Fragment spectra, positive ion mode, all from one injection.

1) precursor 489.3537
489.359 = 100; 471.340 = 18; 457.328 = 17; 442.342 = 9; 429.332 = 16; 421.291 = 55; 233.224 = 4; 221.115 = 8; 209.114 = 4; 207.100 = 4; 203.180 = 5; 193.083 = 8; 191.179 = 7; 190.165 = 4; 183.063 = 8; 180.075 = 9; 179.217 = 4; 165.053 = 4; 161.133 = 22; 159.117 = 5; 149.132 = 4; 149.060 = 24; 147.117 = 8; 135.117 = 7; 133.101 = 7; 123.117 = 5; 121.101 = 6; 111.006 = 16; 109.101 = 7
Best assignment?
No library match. No formula scored well. By mass alone: 161.133 C12H17+, 159.117 C12H15+, 149.132 C11H17+, 147.117 C11H15+, 135.117 C10H15+, 133.101 C10H13+, 123.117 C9H15+, 109.101 C8H13+. Eluted at 7.1 min.

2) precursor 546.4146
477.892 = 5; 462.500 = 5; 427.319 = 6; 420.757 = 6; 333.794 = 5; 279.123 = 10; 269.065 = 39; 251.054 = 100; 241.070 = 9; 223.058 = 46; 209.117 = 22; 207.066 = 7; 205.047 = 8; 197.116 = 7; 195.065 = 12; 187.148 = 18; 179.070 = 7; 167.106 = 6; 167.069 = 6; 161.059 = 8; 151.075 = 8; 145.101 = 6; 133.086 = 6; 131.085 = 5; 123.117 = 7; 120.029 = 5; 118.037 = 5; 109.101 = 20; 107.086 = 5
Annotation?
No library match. No formula scored well. By mass alone: 151.075 C9H11O2+, 145.101 C11H13+, 133.086 C6H13O3+, 131.085 C10H11+, 123.117 C9H15+, 109.101 C8H13+, 107.086 C8H11+. Eluted at 7.1 min.

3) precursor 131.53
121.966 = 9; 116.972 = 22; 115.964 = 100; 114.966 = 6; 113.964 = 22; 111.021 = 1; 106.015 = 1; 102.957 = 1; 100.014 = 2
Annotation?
Likely inorganic or metal-containing ion. (p = 0.80). Eluted at 7.2 min.

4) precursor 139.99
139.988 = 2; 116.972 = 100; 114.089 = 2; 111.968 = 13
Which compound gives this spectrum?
Likely inorganic or metal-containing ion. (p = 0.80). Eluted at 7.2 min.

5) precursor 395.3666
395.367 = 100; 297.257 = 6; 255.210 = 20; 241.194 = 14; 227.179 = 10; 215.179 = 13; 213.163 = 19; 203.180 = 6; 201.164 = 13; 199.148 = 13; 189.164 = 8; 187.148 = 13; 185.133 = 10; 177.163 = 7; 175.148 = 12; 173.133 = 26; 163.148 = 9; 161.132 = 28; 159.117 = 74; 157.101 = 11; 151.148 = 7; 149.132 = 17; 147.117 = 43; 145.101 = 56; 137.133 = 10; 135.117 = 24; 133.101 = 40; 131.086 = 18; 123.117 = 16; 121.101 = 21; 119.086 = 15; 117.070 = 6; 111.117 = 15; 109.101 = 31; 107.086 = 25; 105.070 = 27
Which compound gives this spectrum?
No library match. No formula scored well. By mass alone: 173.133 C13H17+, 163.148 C12H19+, 161.132 C12H17+, 159.117 C12H15+, 157.101 C12H13+, 151.148 C11H19+, 149.132 C11H17+, 147.117 C11H15+, 145.101 C11H13+, 137.133 C10H17+, 135.117 C10H15+, 133.101 C10H13+, 131.086 C10H11+, 123.117 C9H15+, 119.086 C9H11+, 117.070 C9H9+, 111.117 C8H15+, 109.101 C8H13+, 107.086 C8H11+, 105.070 C8H9+. Eluted at 7.2 min.

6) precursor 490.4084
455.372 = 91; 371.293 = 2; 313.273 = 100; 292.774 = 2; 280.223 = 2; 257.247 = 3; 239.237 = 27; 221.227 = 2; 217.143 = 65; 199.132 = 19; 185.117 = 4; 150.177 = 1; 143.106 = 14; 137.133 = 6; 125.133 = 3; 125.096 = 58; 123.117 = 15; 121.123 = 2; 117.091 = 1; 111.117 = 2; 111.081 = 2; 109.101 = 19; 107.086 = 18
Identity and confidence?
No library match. No formula scored well. By mass alone: 143.106 C8H15O2+, 137.133 C10H17+, 125.096 C8H13O+, 123.117 C9H15+, 109.101 C8H13+, 107.086 C8H11+. Eluted at 7.2 min.

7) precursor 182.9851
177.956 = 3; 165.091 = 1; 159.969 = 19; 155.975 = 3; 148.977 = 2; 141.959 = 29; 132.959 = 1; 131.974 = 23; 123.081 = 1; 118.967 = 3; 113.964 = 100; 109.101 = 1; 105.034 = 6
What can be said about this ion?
Likely inorganic or metal-containing ion. (p = 0.80). Eluted at 7.1 min.

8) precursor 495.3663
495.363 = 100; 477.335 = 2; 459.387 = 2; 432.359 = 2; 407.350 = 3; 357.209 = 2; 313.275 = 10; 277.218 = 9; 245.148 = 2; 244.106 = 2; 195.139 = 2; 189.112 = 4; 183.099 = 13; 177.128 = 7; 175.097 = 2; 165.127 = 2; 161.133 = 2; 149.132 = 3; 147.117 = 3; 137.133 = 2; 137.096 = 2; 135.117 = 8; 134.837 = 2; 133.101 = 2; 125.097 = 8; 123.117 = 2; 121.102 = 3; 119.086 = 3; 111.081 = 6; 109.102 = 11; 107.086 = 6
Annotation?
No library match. No formula scored well. By mass alone: 165.127 C11H17O+, 161.133 C12H17+, 149.132 C11H17+, 147.117 C11H15+, 137.133 C10H17+, 135.117 C10H15+, 133.101 C10H13+, 123.117 C9H15+, 119.086 C9H11+, 111.081 C7H11O+, 109.102 C8H13+, 107.086 C8H11+. Eluted at 7.1 min.

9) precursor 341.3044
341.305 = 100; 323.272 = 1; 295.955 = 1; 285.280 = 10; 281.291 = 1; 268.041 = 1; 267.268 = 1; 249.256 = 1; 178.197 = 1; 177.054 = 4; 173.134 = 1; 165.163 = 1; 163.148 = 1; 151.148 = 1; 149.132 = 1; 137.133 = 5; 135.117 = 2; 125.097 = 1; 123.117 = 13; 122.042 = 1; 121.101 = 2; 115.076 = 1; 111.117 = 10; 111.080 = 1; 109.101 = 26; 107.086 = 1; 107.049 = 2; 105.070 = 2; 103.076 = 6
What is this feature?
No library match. No formula scored well. By mass alone: 137.133 C10H17+, 135.117 C10H15+, 123.117 C9H15+, 111.117 C8H15+, 109.101 C8H13+, 107.086 C8H11+, 107.049 C7H7O+, 105.070 C8H9+, 103.076 C5H11O2+. Eluted at 7.1 min.

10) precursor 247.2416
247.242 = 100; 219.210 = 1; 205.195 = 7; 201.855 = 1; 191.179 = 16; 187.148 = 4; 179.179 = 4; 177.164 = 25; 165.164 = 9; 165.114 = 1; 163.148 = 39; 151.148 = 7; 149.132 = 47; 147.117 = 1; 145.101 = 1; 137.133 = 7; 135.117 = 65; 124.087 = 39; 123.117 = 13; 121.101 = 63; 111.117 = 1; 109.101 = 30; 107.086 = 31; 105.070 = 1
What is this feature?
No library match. No formula scored well. By mass alone: 165.164 C12H21+, 163.148 C12H19+, 151.148 C11H19+, 149.132 C11H17+, 137.133 C10H17+, 135.117 C10H15+, 123.117 C9H15+, 109.101 C8H13+, 107.086 C8H11+. Eluted at 7.0 min.

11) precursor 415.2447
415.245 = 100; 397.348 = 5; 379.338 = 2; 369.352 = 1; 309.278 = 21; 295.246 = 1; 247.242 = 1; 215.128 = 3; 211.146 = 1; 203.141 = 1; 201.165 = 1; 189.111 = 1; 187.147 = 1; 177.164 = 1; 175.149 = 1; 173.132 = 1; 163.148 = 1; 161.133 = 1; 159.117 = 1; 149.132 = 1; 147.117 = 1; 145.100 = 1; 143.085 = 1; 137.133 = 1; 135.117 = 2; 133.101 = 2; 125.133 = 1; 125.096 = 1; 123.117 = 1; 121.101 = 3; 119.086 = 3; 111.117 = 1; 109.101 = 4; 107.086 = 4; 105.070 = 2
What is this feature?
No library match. No formula scored well. By mass alone: 173.132 C13H17+, 145.100 C11H13+, 135.117 C10H15+, 133.101 C10H13+, 123.117 C9H15+, 119.086 C9H11+, 109.101 C8H13+, 107.086 C8H11+, 105.070 C8H9+. Eluted at 7.1 min.

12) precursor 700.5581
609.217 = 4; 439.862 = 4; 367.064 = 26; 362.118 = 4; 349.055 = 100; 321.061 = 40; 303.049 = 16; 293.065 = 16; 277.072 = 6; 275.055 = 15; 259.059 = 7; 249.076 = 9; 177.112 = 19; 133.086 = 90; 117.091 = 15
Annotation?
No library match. No formula scored well. By mass alone: 133.086 C6H13O3+, 117.091 C6H13O2+. Eluted at 7.1 min.

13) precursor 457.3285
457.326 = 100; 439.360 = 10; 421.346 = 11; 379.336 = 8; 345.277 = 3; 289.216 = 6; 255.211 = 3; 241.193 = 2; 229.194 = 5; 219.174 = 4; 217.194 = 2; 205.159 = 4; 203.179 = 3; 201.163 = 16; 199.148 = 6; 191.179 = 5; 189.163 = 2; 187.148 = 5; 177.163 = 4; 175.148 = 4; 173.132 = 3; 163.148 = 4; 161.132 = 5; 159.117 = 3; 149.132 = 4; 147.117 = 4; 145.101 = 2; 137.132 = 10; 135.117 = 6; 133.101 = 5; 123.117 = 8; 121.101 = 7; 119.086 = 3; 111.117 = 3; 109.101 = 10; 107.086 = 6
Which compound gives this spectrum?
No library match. No formula scored well. By mass alone: 173.132 C13H17+, 163.148 C12H19+, 161.132 C12H17+, 159.117 C12H15+, 149.132 C11H17+, 147.117 C11H15+, 145.101 C11H13+, 137.132 C10H17+, 135.117 C10H15+, 133.101 C10H13+, 123.117 C9H15+, 119.086 C9H11+, 111.117 C8H15+, 109.101 C8H13+, 107.086 C8H11+. Eluted at 7.0 min.

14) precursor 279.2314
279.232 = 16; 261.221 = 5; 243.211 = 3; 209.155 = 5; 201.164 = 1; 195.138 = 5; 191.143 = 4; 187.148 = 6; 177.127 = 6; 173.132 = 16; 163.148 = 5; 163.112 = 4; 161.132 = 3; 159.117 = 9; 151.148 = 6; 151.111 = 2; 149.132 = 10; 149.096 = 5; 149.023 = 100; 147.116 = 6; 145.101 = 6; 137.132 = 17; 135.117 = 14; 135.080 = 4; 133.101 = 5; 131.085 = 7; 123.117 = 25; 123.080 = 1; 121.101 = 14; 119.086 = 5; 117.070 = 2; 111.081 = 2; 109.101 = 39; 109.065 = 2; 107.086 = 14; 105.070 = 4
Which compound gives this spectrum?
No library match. No formula scored well. By mass alone: 163.148 C12H19+, 151.148 C11H19+, 149.132 C11H17+, 149.096 C10H13O+, 147.116 C11H15+, 137.132 C10H17+, 135.117 C10H15+, 133.101 C10H13+, 123.117 C9H15+, 119.086 C9H11+, 109.101 C8H13+, 107.086 C8H11+. Eluted at 7.0 min.

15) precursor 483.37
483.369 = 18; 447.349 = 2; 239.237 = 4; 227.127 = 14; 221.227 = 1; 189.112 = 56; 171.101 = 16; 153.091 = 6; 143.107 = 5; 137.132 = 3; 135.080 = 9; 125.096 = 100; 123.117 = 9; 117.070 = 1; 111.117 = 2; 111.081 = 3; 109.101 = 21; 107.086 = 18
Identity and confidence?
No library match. No formula scored well. By mass alone: 171.101 C9H15O3+, 143.107 C8H15O2+, 135.080 C9H11O+, 125.096 C8H13O+, 123.117 C9H15+, 109.101 C8H13+, 107.086 C8H11+. Eluted at 7.1 min.

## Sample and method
Listed for the study as a whole: Homo sapiens, Felis catus
Mass spectrometer: qExactive
Extract: 70% methanol swab extract
Method: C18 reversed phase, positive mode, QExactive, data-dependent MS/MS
Dataset: Fermentation Festival Samples GNPS
MassIVE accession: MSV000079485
